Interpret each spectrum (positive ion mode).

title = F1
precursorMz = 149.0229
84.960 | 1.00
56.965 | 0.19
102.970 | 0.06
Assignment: Ion formula C8H5O3+; adduct and structure open. Possibly formed in the source. Some main peaks are unassigned, so the spectrum may be mixed. The spectrum may be mixed. Eluted at 656 s. Collision energy 60.

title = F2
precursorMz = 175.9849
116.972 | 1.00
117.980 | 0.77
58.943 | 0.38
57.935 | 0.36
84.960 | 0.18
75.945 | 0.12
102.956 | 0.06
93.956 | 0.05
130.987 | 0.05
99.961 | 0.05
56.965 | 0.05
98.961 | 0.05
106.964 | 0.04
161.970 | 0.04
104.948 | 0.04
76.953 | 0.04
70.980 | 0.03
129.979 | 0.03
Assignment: Reads as inorganic or metal-containing ion. Confidence 0.80. Eluted at 681 s. Collision energy 60.

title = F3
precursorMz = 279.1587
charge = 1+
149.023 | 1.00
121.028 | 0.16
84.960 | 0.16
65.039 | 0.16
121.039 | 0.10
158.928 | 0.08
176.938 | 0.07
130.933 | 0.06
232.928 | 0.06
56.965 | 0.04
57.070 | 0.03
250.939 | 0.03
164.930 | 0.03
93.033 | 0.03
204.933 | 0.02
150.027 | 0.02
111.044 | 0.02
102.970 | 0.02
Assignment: [M+H]+ of C16H22O4; a weak lead is Dibutyl phthalate, CCCCOC(=O)c1ccccc1C(=O)OCCCC or something close to it. Class: Benzene and substituted derivatives. Confidence 0.67. Eluted at 667 s. Collision energy 60.
Chance of each structure for C16H22O4 [M+H]+: 0.67 Dibutyl phthalate, CCCCOC(=O)c1ccccc1C(=O)OCCCC; 0.06 Diisobutyl phthalate, CC(C)COC(=O)c1ccccc1C(=O)OCC(C)C; 0.27 none of these
Annotated peaks: 65.039 C5H5+; 121.028 C7H5O2+; 149.023 C8H5O3+

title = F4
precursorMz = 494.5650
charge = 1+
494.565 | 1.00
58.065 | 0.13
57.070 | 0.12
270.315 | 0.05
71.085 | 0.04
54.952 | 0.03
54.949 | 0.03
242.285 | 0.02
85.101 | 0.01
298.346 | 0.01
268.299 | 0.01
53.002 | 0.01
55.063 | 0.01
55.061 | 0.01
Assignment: [M]+ of C34H72N; a weak lead is Dihexadecyldimethylammonium, CCCCCCCCCCCCCCCC[N+](C)(C)CCCCCCCCCCCCCCCC or something close to it. Class: Organonitrogen compounds. Confidence 0.57. Eluted at 654 s. Collision energy 60.
Chance of each structure: 0.48 Dihexadecyldimethylammonium, CCCCCCCCCCCCCCCC[N+](C)(C)CCCCCCCCCCCCCCCC as [M]+; 0.04 dimethyl-octadecyl-tetradecylazanium, CCCCCCCCCCCCCCCCCC[N+](C)(C)CCCCCCCCCCCCCC as [M]+; 0.03 N,N-dimethyldotriacontan-1-amine, CCCCCCCCCCCCCCCCCCCCCCCCCCCCCCCCN(C)C as [M+H]+; 0.45 none of these
Annotated peaks: 57.070 C4H9+; 58.065 C3H8N+; 71.085 C5H11+; 85.101 C6H13+; 242.285 C16H36N+; 268.299 C18H38N+; 270.315 C18H40N+; 298.346 C20H44N+; 494.565 C34H72N+ (precursor)

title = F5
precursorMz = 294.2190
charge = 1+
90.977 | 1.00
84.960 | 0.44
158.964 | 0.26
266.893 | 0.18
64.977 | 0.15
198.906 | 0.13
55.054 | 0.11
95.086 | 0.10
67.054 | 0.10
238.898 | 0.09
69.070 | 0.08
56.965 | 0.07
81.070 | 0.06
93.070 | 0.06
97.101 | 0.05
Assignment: Ion formula C16H33KNO+; adduct and structure open. Another ion of the same compound would help confirm this. Some main peaks are unassigned, so the spectrum may be mixed. Eluted at 641 s. Collision energy 60.

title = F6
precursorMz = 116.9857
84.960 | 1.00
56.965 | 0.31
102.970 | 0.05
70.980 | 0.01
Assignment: Reads as inorganic or metal-containing ion. Confidence 0.80. Eluted at 663 s. Collision energy 60.

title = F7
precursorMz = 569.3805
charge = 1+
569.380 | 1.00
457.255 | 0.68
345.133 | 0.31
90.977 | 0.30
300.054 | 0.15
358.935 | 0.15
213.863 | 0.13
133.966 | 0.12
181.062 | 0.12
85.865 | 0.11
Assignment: Ion formula C33H54NaO6+; adduct and structure open. A better scan would help confirm this. Eluted at 722 s. Collision energy 60.

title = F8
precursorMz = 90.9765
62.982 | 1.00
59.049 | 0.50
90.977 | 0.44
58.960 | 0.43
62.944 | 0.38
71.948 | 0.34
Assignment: Reads as inorganic or metal-containing ion. Confidence 0.65. Eluted at 702 s. Collision energy 60.

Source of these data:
Species: Quercus ilex
Mass spectrometer: Thermo Q Exactive Orbitrap
Sample: method: positive mode; time: day 12; treatment: combined stress (P. cinnamomi inoculation plus drought); material: leaf; chromatography: Reversed phase; ACQUITY UPLC BEH C18 (100 x 2.1mm,1.7um)
Title: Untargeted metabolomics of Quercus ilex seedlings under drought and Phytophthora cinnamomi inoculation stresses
